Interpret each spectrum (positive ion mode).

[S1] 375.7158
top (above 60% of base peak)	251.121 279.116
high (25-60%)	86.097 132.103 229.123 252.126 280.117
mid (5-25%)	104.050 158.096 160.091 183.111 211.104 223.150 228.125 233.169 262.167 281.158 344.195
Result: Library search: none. Formula: undetermined. Low-mass fragments fit 132.103 C6H14NO2+, 86.097 C5H12N+. Often a marker: 86.097 (leucine or isoleucine immonium); isomers are possible. tR 3.8 min.

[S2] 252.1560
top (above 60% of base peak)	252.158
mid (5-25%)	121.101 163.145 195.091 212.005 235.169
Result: The ion is C12H23NNaO3+. Another ion of the same compound would help confirm this. tR 4.2 min.

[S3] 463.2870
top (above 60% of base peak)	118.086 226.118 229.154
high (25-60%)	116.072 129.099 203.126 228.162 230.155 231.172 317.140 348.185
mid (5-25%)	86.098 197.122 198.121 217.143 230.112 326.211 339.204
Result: Best ion formula, uncertain: C22H40N4NaO5+. Another ion of the same compound would help confirm this. tR 3.0 min.
Peak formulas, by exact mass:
86.098 C5H12N+
116.072 C5H10NO2+
118.086 C5H12NO2+
197.122 C5H17N4O4+
198.121 C7H17N3NaO2+
348.185 C16H27N3NaO4+

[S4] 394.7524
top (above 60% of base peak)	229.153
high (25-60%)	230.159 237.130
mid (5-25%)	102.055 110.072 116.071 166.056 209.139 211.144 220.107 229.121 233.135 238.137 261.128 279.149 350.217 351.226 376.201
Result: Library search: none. Formula: undetermined. Low-mass fragments fit 116.071 C5H10NO2+, 102.055 C4H8NO2+. tR 3.4 min.

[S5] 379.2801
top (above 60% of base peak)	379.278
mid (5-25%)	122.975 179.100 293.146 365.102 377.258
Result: Best ion formula, uncertain: C21H40NaO4+. Another ion of the same compound would help confirm this. tR 7.5 min.

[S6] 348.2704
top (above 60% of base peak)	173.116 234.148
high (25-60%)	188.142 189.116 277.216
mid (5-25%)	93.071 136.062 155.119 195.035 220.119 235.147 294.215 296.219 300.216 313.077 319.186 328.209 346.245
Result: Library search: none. Tentative formulas, best first: C18H38NO5+ (58% of fragment height). Low-mass fragments fit 93.071 C7H9+. tR 4.2 min.

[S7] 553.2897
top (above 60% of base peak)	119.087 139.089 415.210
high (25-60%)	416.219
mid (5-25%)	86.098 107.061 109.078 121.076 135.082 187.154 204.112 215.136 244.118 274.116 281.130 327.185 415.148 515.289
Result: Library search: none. Formula: undetermined. Low-mass fragments fit 109.078 C6H9N2+, 86.098 C5H12N+. tR 5.2 min.

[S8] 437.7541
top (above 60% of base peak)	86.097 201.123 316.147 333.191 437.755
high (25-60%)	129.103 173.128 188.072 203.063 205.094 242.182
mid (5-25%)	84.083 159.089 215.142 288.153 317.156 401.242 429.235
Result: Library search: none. Formula: undetermined. Low-mass fragments fit 86.097 C5H12N+. Often a marker: 86.097 (leucine or isoleucine immonium); isomers are possible. tR 3.2 min.

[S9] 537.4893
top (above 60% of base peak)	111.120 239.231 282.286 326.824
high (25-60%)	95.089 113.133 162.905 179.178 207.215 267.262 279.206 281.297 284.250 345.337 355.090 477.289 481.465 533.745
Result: Best ion formula, uncertain: C34H65O4+. Another ion of the same compound would help confirm this. tR 9.1 min.

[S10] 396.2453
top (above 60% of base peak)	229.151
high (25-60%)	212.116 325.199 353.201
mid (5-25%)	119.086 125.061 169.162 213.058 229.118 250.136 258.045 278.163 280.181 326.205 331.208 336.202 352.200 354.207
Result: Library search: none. Formula: undetermined. Low-mass fragments fit 125.061 C7H9O2+. tR 4.1 min.

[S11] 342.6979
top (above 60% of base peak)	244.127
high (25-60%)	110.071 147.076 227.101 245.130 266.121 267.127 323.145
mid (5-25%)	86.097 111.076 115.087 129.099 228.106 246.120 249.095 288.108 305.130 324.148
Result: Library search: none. Formula: undetermined. Low-mass fragments fit 115.087 C5H11N2O+, 86.097 C5H12N+. tR 1.6 min.

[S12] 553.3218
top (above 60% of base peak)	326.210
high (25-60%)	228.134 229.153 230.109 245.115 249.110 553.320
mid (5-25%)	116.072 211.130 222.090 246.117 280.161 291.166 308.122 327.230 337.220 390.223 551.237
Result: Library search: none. Tentative formulas, best first: C27H45N4O8+ (88% of fragment height). Low-mass fragments fit 116.072 C5H10NO2+. tR 4.4 min.

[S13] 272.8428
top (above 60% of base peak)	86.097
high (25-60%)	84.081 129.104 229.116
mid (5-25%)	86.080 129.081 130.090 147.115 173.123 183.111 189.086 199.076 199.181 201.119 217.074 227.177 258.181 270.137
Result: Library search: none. Formula: undetermined. tR 1.6 min.

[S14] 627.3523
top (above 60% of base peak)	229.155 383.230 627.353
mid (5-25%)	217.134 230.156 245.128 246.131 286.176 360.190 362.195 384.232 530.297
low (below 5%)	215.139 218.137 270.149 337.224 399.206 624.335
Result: Tentatively Isoleucine, L-prolyl-phenylalanyl-prolylglycyl-prolyl-, CCC(C)C(NC(=O)C1CCCN1C(=O)CNC(=O)C1CCCN1C(=O)C(Cc1ccccc1)NC(=O)C1CCCN1)C(=O)O or a related isomer (C32H46N6O7, [M+H]+). Class: Polypeptides. tR 3.1 min.
Peak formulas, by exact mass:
215.139 C10H19N2O3+
217.134 C13H17N2O+
229.155 C11H21N2O3+
245.128 C14H17N2O2+
270.149 C17H20NO2+
399.206 C21H27N4O4+
530.297 C27H40N5O6+ (C5H7NO lost)
627.353 precursor
Chance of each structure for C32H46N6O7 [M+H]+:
Isoleucine, L-prolyl-phenylalanyl-prolylglycyl-prolyl-, CCC(C)C(NC(=O)C1CCCN1C(=O)CNC(=O)C1CCCN1C(=O)C(Cc1ccccc1)NC(=O)C1CCCN1)C(=O)O (0.69)
CC(C)CC(NC(=O)C1CCCN1C(=O)CNC(=O)C1CCCN1C(=O)C(Cc1ccccc1)NC(=O)C1CCCN1)C(=O)O (in silico) (0.03)
something else (0.28)

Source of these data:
Study organism: Staphylococcus
Acquired on: maXis
Study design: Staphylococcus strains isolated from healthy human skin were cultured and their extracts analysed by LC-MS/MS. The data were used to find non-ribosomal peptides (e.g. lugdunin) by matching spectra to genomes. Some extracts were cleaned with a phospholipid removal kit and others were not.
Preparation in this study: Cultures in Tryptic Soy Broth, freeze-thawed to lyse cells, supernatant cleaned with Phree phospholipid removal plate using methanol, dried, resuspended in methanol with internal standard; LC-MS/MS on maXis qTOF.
Extract: methanol
Material: bacterial culture supernatant extract
Setting: healthy human skin isolate
Medium: Tryptic Soy Broth
Dataset: Staphylococcus healthy skin isolates
